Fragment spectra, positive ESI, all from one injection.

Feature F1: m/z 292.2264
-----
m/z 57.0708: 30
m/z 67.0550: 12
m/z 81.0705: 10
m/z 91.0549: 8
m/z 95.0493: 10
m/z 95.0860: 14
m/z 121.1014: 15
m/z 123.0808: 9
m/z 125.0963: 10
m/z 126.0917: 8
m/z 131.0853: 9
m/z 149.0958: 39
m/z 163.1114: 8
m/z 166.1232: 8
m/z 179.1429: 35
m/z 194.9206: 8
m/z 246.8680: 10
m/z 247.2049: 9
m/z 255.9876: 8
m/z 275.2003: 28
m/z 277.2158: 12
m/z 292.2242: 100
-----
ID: Mass differences fit NH3 to 275.2003, CH3NO to 247.2049. Small ions: 166.1232 C10H16NO+, 131.0853 C10H11+, 126.0917 C7H12NO+, 125.0963 C8H13O+, 123.0808 C8H11O+, 121.1014 C9H13+, 95.0860 C7H11+, 95.0493 C6H7O+, 91.0549 C7H7+. Elutes at 293 s.

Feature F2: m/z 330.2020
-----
m/z 70.0658: 9 [C4H8N+]
m/z 74.0970: 7 [C4H12N+]
m/z 81.0705: 7 [C6H9+]
m/z 93.0704: 13 [C7H9+]
m/z 95.0860: 22 [C7H11+]
m/z 99.0444: 11 [C5H7O2+]
m/z 109.0650: 7 [C7H9O+]
m/z 109.1014: 13 [C8H13+]
m/z 113.0710: 7 [C5H9N2O+]
m/z 119.0858: 15 [C9H11+]
m/z 125.0961: 8 [C8H13O+]
m/z 137.0960: 20 [C9H13O+]
m/z 142.9480: 34
m/z 149.0599: 7 [C9H9O2+]
m/z 155.1065: 100 [C9H15O2+]
m/z 156.1100: 14
m/z 159.0761: 16 [C6H11N2O3+]
m/z 209.1168: 6 [C12H17O3+]
m/z 249.1476: 6
m/z 267.1589: 17
m/z 295.1654: 26 [C15H23N2O4+ (loss of H2O + NH3)]
m/z 313.1760: 16 [C15H25N2O5+ (loss of NH3)]
-----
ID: Likely formula C15H27N3O5 ([M+H]+, ion C15H28N3O5+). Confidence 0.76. Elutes at 184 s.
Chance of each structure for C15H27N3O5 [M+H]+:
  5-(carbamoylamino)-2-(8-oxononanoylamino)pentanoic acid, CC(=O)CCCCCCC(=O)NC(CCCNC(N)=O)C(=O)O 0.44
  something else 0.56

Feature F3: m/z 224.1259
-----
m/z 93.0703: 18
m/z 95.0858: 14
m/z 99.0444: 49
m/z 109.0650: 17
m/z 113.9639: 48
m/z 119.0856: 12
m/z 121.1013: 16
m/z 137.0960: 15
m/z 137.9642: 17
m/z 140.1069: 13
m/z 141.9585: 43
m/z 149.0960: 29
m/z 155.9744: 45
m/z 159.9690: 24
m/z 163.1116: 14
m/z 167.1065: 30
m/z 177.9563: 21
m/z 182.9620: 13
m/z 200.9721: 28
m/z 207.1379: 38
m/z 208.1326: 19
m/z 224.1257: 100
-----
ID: Best ion formula, uncertain: C10H19NNaO3+. Another ion of the same compound would help confirm this. Elutes at 175 s.

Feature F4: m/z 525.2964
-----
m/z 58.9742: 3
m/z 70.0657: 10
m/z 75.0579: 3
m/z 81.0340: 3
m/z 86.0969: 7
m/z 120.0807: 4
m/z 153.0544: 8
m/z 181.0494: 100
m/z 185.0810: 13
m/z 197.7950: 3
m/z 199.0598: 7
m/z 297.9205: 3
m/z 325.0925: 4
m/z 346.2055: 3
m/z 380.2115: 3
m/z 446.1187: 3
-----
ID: Small ions: 153.0544 C8H9O3+, 86.0969 C5H12N+, 70.0657 C4H8N+. Elutes at 176 s.

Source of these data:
Sample origin: Homo sapiens
Instrument: Q Exactive
Study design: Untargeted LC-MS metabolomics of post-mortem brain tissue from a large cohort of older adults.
Sample: material: brain tissue
Title: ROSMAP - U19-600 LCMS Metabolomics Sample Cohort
Tags: brain
Repository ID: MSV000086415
